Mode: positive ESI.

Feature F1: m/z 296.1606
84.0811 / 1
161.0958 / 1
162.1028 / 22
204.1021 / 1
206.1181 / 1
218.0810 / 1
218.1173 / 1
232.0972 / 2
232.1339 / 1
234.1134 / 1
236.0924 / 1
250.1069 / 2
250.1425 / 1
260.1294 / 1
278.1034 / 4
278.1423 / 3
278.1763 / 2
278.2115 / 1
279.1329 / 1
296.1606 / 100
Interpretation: Likely formula C14H21N3O4 ([M+H]+, ion C14H22N3O4+). A better scan would help confirm this. Eluted at 3.6 min.
Peak assignments: 84.0811 C5H10N+ | 161.0958 C11H13O+ | 162.1028 C9H12N3+ | 206.1181 C12H16NO2+ (loss of C2H6N2O2) | 218.0810 C12H12NO3+ (loss of C2H10N2O) | 232.0972 C13H14NO3+ (loss of CH8N2O) | 236.0924 C12H14NO4+ (loss of C2H8N2) | 250.1069 C13H16NO4+ (loss of CH6N2) | 296.1606 C14H22N3O4+ (precursor)
Chance of each structure for C14H21N3O4 [M+H]+: Cc1cc2nc(N)n(CC(O)C(O)C(O)CO)c2cc1C (in silico) (0.17) | other (0.83)

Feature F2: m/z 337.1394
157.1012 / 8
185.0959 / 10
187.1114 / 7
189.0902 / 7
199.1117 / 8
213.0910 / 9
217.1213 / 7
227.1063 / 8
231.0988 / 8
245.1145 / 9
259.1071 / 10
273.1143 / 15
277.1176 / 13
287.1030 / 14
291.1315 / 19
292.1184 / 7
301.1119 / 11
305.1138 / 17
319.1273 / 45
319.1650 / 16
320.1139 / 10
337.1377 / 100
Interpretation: Losses from the precursor: NH3 to 320.1139, CH4O to 305.1138, CH3NO to 292.1184, C2H4O2 to 277.1176. Fragments with one fitting formula: 157.1012 C12H13+. Eluted at 3.4 min.

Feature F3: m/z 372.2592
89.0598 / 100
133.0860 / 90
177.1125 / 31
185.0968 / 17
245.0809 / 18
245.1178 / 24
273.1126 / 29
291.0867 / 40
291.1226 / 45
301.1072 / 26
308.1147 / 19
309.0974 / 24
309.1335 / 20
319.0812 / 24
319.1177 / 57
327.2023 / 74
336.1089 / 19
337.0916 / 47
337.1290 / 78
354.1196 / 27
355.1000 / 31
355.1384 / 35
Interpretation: Ion formula probably C16H38NO8+. A better scan would help confirm this. Some main peaks are unassigned, so the spectrum may be mixed. Eluted at 3.3 min.

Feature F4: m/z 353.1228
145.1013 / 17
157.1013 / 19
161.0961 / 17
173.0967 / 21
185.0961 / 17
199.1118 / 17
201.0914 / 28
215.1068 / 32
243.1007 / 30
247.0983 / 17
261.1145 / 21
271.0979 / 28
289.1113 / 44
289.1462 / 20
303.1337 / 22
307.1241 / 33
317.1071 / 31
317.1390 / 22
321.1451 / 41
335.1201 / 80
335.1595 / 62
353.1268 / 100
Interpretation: Fragments with one fitting formula: 157.1013 C12H13+, 145.1013 C11H13+. Eluted at 3.4 min.

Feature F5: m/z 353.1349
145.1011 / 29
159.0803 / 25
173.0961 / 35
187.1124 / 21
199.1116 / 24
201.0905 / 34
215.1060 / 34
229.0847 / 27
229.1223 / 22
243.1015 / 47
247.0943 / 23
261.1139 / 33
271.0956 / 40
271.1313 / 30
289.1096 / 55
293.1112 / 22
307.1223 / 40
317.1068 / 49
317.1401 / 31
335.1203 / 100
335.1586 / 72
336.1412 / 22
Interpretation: Fragments with one fitting formula: 159.0803 C11H11O+, 145.1011 C11H13+. Eluted at 3.4 min.

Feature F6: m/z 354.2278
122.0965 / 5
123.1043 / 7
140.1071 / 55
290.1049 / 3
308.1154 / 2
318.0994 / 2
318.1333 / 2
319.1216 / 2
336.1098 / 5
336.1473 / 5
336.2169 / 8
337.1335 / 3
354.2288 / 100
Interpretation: Likely formula C19H31NO5 ([M+H]+, ion C19H32NO5+). Eluted at 3.5 min.
Peak assignments: 122.0965 C8H12N+ | 140.1071 C8H14NO+ | 336.2169 C19H30NO4+ (loss of H2O) | 354.2288 C19H32NO5+ (precursor)

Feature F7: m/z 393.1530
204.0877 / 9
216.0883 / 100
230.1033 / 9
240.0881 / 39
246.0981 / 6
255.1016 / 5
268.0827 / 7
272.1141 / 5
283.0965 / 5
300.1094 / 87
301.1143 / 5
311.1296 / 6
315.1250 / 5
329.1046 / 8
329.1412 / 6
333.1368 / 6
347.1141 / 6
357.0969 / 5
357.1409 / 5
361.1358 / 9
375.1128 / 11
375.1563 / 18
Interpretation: Ion formula probably C20H25O8+. A better scan would help confirm this. Eluted at 3.6 min.

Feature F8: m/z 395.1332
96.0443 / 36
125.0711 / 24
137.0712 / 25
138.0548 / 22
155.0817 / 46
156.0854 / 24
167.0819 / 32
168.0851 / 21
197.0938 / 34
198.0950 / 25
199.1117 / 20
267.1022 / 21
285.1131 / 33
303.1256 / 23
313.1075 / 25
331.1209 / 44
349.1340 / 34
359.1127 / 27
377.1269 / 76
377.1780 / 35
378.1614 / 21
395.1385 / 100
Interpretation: Losses from the precursor: 2 H2O to 359.1127. Fragments with one fitting formula: 167.0819 C8H11N2O2+, 155.0817 C7H11N2O2+, 138.0548 C7H8NO2+, 137.0712 C7H9N2O+, 125.0711 C6H9N2O+, 96.0443 C5H6NO+. Eluted at 3.4 min.

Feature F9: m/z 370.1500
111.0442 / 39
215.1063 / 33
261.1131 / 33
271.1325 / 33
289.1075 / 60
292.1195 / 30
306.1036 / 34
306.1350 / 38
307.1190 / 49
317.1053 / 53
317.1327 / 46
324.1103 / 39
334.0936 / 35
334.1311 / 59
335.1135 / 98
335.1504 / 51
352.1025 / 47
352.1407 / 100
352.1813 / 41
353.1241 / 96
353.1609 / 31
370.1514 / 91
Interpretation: Composition C17H24NO8+; not identified further. A better scan would help confirm this. Eluted at 3.5 min.

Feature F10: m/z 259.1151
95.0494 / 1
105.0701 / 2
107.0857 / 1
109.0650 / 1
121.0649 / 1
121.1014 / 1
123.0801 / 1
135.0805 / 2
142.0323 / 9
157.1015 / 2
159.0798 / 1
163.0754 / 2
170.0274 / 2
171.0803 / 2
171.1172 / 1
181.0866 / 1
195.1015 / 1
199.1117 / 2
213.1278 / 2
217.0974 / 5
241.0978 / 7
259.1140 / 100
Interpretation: Composition C10H20NaO6+; not identified further. This ion alone may not settle the call. Eluted at 3.6 min.

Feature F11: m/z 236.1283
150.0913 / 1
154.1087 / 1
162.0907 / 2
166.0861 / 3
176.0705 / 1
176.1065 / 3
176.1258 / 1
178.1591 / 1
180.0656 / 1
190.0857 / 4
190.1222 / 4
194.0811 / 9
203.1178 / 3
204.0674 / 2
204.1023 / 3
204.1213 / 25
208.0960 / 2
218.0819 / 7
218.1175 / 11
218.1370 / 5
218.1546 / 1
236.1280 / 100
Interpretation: Composition C13H18NO3+; not identified further. A better scan would help confirm this. Eluted at 3.6 min.

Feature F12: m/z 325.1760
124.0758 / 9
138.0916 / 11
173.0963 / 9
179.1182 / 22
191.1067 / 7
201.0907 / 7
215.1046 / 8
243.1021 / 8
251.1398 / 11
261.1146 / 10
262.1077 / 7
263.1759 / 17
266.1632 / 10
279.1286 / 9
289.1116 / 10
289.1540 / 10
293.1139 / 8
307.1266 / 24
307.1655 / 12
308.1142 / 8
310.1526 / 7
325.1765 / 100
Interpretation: Reads as calcium adduct ion (CaC10H29N4O5+). Eluted at 3.6 min.

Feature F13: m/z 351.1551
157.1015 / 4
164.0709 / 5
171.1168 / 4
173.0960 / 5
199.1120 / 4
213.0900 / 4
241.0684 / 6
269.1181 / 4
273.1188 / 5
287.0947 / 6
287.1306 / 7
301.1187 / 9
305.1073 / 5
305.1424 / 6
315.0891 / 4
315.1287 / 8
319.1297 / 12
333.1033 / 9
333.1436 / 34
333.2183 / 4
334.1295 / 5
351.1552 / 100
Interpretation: Ion formula probably C17H23N2O6+. Eluted at 3.4 min.

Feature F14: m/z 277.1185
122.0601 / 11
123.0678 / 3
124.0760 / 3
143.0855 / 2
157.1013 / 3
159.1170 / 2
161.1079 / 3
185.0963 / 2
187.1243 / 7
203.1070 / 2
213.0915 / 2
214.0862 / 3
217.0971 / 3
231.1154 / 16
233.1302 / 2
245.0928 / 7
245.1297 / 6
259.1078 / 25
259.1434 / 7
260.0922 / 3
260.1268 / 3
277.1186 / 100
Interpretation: Likely formula C14H16N2O4 ([M+H]+, ion C14H17N2O4+). Eluted at 3.5 min.
Peak assignments: 122.0601 C7H8NO+ | 123.0678 C7H9NO+• | 124.0760 C7H10NO+ | 143.0855 C11H11+ | 157.1013 C12H13+ | 159.1170 C12H15+ | 161.1079 C10H13N2+ | 185.0963 C13H13O+ (loss of CH4N2O3) | 203.1070 C13H15O2+ (loss of CH2N2O2) | 214.0862 C13H12NO2+ (loss of CH5NO2) | 217.0971 C12H13N2O2+ (loss of C2H4O2) | 245.0928 C13H13N2O3+ (loss of CH4O) | 259.1078 C14H15N2O3+ (loss of H2O) | 260.0922 C14H14NO4+ (loss of NH3) | 277.1186 C14H17N2O4+ (precursor)

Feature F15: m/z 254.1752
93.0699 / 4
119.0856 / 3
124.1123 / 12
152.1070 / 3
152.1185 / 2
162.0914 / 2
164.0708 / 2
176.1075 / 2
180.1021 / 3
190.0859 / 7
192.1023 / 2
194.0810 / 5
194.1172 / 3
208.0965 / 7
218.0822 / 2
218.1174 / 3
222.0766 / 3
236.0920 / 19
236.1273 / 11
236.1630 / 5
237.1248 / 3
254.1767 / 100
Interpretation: Composition C14H24NO3+; not identified further. Eluted at 3.4 min.

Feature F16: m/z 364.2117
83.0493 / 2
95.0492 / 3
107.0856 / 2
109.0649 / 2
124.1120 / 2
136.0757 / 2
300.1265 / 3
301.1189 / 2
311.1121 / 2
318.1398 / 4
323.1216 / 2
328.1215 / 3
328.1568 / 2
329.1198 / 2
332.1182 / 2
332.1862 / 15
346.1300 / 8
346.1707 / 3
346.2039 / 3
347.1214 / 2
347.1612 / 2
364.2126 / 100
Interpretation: Ion formula probably C20H30NO5+. Eluted at 3.3 min.

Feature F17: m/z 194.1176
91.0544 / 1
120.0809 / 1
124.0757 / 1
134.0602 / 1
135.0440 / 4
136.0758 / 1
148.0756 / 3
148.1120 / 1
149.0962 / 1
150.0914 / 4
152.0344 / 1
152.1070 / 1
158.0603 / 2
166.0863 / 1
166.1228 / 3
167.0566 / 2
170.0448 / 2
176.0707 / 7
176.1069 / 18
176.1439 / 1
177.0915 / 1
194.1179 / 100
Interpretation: Likely formula C11H15NO2 ([M+H]+, ion C11H16NO2+). Eluted at 3.5 min.
Peak assignments: 91.0544 C7H7+ | 120.0809 C8H10N+ (loss of C3H6O2) | 124.0757 C7H10NO+ (loss of C4H6O) | 134.0602 C8H8NO+ (loss of C3H8O) | 135.0440 C8H7O2+ (loss of C3H9N) | 136.0758 C8H10NO+ (loss of C3H6O) | 148.0756 C9H10NO+ (loss of C2H6O) | 148.1120 C10H14N+ (loss of CH2O2) | 149.0962 C10H13O+ (loss of CH3NO) | 150.0914 C9H12NO+ (loss of C2H4O) | 152.1070 C9H14NO+ (loss of C2H2O) | 166.0863 C9H12NO2+ (loss of C2H4) | 166.1228 C10H16NO+ (loss of CO) | 176.1069 C11H14NO+ (loss of H2O) | 177.0915 C11H13O2+ (loss of NH3) | 194.1179 C11H16NO2+ (precursor)

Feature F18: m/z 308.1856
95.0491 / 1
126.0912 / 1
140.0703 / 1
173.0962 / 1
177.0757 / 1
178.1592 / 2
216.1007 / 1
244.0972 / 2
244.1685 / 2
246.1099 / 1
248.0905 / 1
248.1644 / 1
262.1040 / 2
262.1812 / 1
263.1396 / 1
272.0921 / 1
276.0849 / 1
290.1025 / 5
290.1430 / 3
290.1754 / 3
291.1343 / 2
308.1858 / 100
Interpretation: Composition C17H26NO4+; not identified further. A better scan would help confirm this. Eluted at 3.4 min.

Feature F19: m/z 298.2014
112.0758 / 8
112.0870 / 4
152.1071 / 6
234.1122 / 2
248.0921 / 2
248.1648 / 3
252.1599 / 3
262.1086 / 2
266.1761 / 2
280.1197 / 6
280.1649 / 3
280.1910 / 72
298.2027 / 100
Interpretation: Likely formula C16H27NO4 ([M+H]+, ion C16H28NO4+). Eluted at 3.6 min.
Peak assignments: 112.0758 C6H10NO+ | 152.1071 C9H14NO+ | 248.1648 C15H22NO2+ (loss of CH6O2) | 280.1910 C16H26NO3+ (loss of H2O) | 298.2027 C16H28NO4+ (precursor)

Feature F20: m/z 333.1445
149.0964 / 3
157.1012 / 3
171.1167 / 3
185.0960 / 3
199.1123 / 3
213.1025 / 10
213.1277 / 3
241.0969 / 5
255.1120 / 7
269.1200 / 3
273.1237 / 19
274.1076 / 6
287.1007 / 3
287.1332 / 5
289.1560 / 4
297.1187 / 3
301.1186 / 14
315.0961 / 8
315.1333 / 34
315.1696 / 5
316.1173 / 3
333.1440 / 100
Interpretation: Ion formula probably C17H21N2O5+. A better scan would help confirm this. Eluted at 3.4 min.
Peak assignments: 149.0964 C10H13O+ | 157.1012 C12H13+ | 171.1167 C13H15+ | 185.0960 C13H13O+ | 199.1123 C14H15O+ | 213.1025 C13H13N2O+ | 213.1277 C15H17O+ | 241.0969 C14H13N2O2+ (loss of C3H8O3) | 273.1237 C15H17N2O3+ (loss of C2H4O2) | 274.1076 C15H16NO4+ (loss of C2H5NO) | 289.1560 C16H21N2O3+ (loss of CO2) | 301.1186 C16H17N2O4+ (loss of CH4O) | 316.1173 C17H18NO5+ (loss of NH3) | 333.1440 C17H21N2O5+ (precursor)

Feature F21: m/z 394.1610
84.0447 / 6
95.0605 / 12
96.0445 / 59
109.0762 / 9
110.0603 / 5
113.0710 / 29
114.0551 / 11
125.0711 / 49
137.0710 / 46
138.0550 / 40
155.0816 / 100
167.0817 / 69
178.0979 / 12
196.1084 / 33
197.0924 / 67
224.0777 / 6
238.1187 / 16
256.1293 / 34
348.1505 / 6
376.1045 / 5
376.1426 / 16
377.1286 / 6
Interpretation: Ion formula probably C18H24N3O7+. Eluted at 3.4 min.
Peak assignments: 84.0447 C4H6NO+ | 95.0605 C5H7N2+ | 96.0445 C5H6NO+ | 109.0762 C6H9N2+ | 110.0603 C6H8NO+ | 113.0710 C5H9N2O+ | 114.0551 C5H8NO2+ | 125.0711 C6H9N2O+ | 137.0710 C7H9N2O+ | 138.0550 C7H8NO2+ | 155.0816 C7H11N2O2+ | 167.0817 C8H11N2O2+ | 178.0979 C9H12N3O+ | 196.1084 C9H14N3O2+ | 197.0924 C9H13N2O3+ | 238.1187 C11H16N3O3+ | 256.1293 C11H18N3O4+

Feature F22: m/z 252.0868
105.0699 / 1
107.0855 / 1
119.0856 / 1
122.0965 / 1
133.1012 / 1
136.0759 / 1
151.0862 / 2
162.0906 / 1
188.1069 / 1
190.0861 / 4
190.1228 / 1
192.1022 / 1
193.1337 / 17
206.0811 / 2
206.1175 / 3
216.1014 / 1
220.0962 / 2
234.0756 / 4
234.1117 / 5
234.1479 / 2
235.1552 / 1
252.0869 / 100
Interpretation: Ion formula probably C12H14NO5+. Eluted at 3.5 min.

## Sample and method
Source given for the study: environmental samples
MS platform: Q Exactive
Preparation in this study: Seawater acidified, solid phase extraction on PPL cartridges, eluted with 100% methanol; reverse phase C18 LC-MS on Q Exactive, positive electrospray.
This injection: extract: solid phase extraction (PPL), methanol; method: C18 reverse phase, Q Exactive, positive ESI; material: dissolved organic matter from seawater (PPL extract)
Project: Lab ETNP 2017 and 2018
Keywords: DOM, marine metabolomes
Accession: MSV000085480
